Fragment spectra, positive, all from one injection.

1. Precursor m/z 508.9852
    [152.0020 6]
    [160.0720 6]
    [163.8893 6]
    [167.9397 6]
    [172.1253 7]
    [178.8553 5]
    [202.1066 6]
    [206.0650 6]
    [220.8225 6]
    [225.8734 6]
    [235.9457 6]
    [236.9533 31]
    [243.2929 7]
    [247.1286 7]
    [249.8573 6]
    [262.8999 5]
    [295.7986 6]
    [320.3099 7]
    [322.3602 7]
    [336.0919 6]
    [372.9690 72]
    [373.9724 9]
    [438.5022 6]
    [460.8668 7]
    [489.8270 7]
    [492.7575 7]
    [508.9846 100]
Likely inorganic or metal-containing ion.

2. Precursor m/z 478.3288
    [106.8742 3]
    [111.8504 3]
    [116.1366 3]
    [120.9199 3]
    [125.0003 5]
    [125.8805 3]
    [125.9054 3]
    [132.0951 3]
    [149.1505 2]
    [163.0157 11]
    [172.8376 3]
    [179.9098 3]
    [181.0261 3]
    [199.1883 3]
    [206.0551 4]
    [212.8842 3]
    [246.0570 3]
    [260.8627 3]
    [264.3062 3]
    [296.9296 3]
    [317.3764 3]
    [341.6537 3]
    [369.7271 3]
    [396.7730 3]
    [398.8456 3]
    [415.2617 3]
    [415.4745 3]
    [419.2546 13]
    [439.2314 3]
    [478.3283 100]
Best ion formula, uncertain: C24H49NO6P+.

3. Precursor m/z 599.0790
    [154.9842 2]
    [159.0055 46] = C7H4NaO3+
    [160.1710 2]
    [173.0211 14] = C8H6NaO3+
    [176.0081 4]
    [176.1704 2]
    [222.0053 3]
    [277.6928 3]
    [295.0204 5] = C14H8NaO6+
    [298.7040 2]
    [309.0361 4] = C15H10NaO6+
    [310.0894 2]
    [312.0233 3]
    [313.0312 12] = C14H10NaO7+
    [327.0468 26] = C15H12NaO7+
    [347.4091 2]
    [354.1898 2]
    [381.2059 2]
    [392.7089 2]
    [394.2044 2]
    [403.1358 2]
    [417.2861 3]
    [435.3156 3]
    [449.0470 13] = C21H14NaO10+ (C8H6O3 lost)
    [463.0625 44] = C22H16NaO10+ (C7H4O3 lost)
    [472.2388 3]
    [473.6648 3]
    [483.6593 3]
    [496.1036 2]
    [509.5073 2]
    [533.7535 3]
    [543.4551 2]
    [567.4334 3]
    [575.5697 2]
    [586.7815 3]
    [599.0785 100] = precursor
Best ion formula, uncertain: C29H20NaO13+.

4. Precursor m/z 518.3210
    [104.1076 71] = C5H14NO+
    [146.9822 12] = C2H5NaO4P+
    [313.2733 8] = C19H37O3+
    [459.2474 79] = C21H41NaO7P+ (C3H9N lost)
    [460.2507 8]
    [518.3207 100] = precursor
Probably LPC 16:0, C24H50NO7P, as [M+Na]+.

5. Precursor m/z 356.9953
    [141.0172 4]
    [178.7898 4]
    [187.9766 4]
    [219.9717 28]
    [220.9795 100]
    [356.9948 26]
Likely inorganic or metal-containing ion.

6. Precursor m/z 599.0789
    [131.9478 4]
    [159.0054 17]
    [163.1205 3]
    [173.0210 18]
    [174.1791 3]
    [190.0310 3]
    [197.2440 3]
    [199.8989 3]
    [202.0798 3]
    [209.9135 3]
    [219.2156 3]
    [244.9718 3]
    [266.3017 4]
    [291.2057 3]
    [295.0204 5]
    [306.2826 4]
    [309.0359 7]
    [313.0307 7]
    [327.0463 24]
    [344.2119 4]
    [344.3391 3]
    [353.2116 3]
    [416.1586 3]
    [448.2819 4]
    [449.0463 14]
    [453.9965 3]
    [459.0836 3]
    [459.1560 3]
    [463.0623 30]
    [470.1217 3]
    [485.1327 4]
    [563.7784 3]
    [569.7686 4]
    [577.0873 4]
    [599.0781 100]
Best ion formula, uncertain: C29H20NaO13+.

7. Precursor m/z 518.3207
    [104.1076 100] = C5H14NO+
    [146.9822 23] = C2H5NaO4P+
    [313.2730 7] = C19H37O3+
    [459.2472 98] = C21H41NaO7P+ (C3H9N lost)
    [460.2510 10]
    [518.3206 86] = precursor
Probably LPC 16:0, C24H50NO7P, as [M+Na]+.

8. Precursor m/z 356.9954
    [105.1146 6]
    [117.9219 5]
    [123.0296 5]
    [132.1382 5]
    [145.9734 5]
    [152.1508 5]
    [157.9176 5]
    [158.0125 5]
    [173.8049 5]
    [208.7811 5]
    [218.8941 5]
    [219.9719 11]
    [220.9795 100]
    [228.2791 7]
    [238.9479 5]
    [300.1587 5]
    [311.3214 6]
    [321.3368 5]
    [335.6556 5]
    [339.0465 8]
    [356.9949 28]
Likely inorganic or metal-containing ion.

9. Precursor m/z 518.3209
    [104.1076 82] = C5H14NO+
    [146.9821 19] = C2H5NaO4P+
    [313.2731 15] = C19H37O3+
    [459.2471 100] = C21H41NaO7P+ (C3H9N lost)
    [460.2510 6]
    [518.3205 51] = precursor
Probably LPC 16:0, C24H50NO7P, as [M+Na]+.

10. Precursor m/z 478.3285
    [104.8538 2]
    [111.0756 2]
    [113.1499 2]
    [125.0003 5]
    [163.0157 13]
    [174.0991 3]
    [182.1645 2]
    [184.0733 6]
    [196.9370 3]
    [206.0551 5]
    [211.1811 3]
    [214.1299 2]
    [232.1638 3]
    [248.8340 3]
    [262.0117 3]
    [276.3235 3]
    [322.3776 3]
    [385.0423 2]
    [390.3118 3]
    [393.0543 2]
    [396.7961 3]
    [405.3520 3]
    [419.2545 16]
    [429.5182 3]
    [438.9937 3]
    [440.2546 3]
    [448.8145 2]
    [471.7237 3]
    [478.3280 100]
The ion is C24H49NO6P+.

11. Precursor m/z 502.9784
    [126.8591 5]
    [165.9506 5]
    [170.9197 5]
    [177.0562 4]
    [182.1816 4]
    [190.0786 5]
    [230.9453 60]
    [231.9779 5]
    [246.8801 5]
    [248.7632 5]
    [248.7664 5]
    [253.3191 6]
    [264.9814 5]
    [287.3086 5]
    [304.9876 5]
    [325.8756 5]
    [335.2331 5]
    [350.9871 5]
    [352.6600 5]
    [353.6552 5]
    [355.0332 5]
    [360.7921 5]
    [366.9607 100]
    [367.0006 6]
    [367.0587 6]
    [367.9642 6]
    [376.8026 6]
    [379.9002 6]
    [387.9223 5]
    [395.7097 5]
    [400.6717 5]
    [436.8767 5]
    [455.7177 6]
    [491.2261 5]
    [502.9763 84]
Likely inorganic or metal-containing ion.

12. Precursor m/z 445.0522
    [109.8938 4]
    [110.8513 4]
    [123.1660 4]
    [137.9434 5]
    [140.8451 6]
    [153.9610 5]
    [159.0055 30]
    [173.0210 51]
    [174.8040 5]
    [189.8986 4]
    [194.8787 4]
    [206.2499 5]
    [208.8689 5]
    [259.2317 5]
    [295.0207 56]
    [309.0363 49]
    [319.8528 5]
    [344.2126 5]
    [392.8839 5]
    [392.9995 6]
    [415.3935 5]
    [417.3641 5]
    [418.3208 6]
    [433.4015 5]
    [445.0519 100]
Candidate ion formulas, none certain: C22H14NaO9+ 0.21; C11H19N4O11P2+ 0.09.

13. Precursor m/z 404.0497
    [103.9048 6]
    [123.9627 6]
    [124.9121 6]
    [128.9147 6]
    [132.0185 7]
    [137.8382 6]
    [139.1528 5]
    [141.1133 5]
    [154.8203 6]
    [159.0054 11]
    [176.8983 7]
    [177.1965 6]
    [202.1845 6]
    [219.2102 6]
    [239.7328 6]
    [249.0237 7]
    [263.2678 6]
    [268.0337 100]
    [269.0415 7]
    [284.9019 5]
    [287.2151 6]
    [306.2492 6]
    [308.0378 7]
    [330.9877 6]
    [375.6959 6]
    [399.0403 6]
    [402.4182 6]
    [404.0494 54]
Small ions: 141.1133 C6H13N4+.

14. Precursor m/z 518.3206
    [104.1076 71] = C5H14NO+
    [104.9865 3]
    [146.9820 4] = C2H5NaO4P+
    [313.2726 4]
    [414.6582 3]
    [417.4466 4]
    [422.8762 3]
    [459.2468 66]
    [460.2504 5]
    [472.4936 3]
    [491.2272 3]
    [498.0294 3]
    [518.3201 100] = precursor
Best ion formula, uncertain: C24H50NNaO7P+. The call may need more than this one scan.

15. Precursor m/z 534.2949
    [104.1076 52] = C5H14NO+
    [124.1343 3]
    [145.9713 3]
    [157.9176 3]
    [172.8514 3]
    [179.8989 3]
    [191.8285 3]
    [212.2193 3]
    [220.9794 4]
    [225.2238 3]
    [257.9866 4]
    [329.3913 4]
    [340.1722 3]
    [445.7665 3]
    [467.3139 4] = C23H48O7P+ (CH2KN lost)
    [475.2210 34] = C21H41KO7P+ (C3H9N lost)
    [496.3042 4]
    [525.2603 4]
    [532.1122 3]
    [534.2942 100] = precursor
A weak lead: LPC 16:0, C24H50NO7P, [M+K]+.

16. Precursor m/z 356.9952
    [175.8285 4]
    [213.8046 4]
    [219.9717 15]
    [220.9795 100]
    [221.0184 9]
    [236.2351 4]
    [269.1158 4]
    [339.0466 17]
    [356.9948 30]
Likely inorganic or metal-containing ion.

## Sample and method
Species: Bathymodiolus puteoserpentis
Method: AP-MALDI imaging, DHB matrix, positive mode
Data set: MetaboLights MTBLS805 - GNPS Spatial metabolomics of in situ, host-microbe interactions (On-tissue MALDI imaging MS/MS assay)
